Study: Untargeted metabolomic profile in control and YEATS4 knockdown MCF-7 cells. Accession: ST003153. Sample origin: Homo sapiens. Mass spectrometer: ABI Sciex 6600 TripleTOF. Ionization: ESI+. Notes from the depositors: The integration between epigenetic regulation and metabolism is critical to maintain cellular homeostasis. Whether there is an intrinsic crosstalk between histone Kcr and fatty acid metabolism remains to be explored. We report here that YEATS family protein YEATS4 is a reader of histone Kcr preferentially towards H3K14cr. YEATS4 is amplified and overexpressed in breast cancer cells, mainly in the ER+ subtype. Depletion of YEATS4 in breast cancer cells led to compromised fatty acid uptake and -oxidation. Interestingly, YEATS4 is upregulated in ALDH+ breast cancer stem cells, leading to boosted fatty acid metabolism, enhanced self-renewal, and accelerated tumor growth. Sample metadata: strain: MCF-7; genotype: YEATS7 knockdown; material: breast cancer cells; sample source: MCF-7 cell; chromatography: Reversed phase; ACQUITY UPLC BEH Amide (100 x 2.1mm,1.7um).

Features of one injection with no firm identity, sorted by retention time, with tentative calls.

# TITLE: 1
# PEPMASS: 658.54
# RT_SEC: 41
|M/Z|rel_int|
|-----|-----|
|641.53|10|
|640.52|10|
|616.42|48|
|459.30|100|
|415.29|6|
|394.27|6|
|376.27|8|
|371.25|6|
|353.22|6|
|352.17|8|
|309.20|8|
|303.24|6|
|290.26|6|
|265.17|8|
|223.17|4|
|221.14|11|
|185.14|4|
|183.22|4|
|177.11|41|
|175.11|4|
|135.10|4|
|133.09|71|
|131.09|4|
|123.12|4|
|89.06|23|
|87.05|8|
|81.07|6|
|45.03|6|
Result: Best ion formula, uncertain: C41H72NO5+. This spectrum alone may not be enough to confirm it.

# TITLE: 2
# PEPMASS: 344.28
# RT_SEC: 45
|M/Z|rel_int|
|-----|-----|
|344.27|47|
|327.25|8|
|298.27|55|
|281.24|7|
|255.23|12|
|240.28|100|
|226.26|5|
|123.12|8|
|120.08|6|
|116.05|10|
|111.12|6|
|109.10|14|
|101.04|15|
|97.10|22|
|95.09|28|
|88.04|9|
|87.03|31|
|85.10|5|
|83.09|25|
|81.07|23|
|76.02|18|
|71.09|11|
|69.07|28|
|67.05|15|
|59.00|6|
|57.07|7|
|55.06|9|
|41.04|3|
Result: Best ion formula, uncertain: C19H38NO4+. This spectrum alone may not be enough to confirm it.

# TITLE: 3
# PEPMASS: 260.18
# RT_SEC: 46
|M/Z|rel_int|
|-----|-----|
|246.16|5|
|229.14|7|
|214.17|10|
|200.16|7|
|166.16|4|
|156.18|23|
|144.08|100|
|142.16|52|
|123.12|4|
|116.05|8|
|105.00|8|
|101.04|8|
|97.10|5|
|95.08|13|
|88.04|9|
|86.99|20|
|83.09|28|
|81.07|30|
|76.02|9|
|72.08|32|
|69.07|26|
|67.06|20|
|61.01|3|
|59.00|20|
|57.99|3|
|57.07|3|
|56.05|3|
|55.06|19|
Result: Best ion formula, uncertain: C13H26NO4+. This spectrum alone may not be enough to confirm it.

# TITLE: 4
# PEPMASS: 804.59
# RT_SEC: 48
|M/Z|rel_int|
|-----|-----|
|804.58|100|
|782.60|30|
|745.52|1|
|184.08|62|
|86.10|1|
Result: Best ion formula, uncertain: C45H84NNaO7P+. This ion alone may not settle the call.

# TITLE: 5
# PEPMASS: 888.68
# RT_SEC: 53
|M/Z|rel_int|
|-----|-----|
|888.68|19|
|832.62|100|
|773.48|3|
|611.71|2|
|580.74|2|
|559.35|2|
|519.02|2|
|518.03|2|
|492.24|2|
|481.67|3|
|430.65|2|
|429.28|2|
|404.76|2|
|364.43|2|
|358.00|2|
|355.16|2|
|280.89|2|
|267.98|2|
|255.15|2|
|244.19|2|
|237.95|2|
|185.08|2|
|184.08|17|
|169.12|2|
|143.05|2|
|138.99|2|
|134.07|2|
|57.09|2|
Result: Best ion formula, uncertain: C53H95NO7P+.

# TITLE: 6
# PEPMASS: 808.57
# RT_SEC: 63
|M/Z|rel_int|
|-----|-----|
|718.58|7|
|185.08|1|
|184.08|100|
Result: Tentatively CCCCCCCCCCCCCCCC(=O)OCC(COP(=O)([O-])OCC[N+](C)(C)C)OC(=O)CCCCCCCC1OOC(CCCCCCCC)O1 or a related isomer (C42H82NO11P, [M+H]+).
Structure candidates for C42H82NO11P [M+H]+, most likely first: 0.52 CCCCCCCCCCCCCCCC(=O)OCC(COP(=O)([O-])OCC[N+](C)(C)C)OC(=O)CCCCCCCC1OOC(CCCCCCCC)O1; 0.48 none of these

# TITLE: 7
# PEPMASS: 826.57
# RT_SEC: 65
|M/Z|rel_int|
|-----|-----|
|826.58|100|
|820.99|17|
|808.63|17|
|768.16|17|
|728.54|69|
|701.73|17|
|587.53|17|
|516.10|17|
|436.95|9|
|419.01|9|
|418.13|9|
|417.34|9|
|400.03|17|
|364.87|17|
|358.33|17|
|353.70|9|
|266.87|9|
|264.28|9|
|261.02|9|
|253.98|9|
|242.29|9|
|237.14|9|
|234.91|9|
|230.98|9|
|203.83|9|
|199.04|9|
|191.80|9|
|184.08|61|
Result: Best ion formula, uncertain: C42H85NO12P+. This ion alone may not settle the call.

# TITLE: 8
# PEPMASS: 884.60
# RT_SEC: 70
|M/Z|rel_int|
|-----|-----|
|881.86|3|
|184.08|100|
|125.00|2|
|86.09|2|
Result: Best ion formula, uncertain: C52H87NO8P+.

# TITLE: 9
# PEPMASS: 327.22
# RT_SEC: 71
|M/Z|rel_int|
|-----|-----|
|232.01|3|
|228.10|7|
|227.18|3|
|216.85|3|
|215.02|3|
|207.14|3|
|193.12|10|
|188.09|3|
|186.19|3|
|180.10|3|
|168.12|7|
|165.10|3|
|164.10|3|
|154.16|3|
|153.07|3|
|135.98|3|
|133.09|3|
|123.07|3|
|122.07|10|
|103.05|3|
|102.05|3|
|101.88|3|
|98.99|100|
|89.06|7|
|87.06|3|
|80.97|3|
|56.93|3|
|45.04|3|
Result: Best ion formula, uncertain: C18H31O5+. This spectrum alone may not be enough to confirm it.

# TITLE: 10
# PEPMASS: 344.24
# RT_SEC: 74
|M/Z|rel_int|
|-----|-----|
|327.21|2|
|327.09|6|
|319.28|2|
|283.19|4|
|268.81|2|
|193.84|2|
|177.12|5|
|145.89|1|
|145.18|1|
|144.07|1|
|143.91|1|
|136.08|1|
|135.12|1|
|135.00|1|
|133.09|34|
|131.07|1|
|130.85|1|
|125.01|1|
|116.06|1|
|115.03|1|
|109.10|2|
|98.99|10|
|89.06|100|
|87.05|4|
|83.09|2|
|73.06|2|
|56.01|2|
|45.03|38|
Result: Best ion formula, uncertain: C18H34NO5+. This spectrum alone may not be enough to confirm it.

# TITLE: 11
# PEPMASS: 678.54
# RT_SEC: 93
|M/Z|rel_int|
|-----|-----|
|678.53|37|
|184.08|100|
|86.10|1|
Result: Ion formula C37H77NO7P+; adduct and structure open. This scan alone may not settle the call.

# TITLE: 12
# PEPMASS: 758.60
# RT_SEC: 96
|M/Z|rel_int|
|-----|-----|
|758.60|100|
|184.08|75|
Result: Best ion formula, uncertain: C43H85NO7P+. This ion alone may not settle the call.

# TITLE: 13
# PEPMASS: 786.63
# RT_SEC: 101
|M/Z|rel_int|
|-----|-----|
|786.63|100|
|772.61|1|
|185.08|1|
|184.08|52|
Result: Best ion formula, uncertain: C45H89NO7P+. This ion alone may not settle the call.

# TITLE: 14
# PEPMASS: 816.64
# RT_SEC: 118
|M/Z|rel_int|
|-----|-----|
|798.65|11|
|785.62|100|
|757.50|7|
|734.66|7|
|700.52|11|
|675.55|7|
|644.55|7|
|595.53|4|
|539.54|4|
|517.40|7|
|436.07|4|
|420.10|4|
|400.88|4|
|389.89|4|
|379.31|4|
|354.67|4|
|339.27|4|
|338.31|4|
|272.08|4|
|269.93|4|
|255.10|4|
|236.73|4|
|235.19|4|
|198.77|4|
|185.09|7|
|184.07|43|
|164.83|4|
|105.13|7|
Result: Probably PC 38:1, C46H90NO8P, as [M+H]+.

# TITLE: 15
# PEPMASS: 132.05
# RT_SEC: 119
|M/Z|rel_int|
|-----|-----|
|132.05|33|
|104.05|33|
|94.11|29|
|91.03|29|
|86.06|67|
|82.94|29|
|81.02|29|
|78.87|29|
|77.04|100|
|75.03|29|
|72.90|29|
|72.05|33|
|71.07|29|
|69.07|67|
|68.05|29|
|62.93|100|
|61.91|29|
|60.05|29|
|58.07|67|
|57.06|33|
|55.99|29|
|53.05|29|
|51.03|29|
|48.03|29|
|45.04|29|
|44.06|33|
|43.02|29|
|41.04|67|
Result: Best ion formula, uncertain: C5H10NOS+. This spectrum alone may not be enough to confirm it.
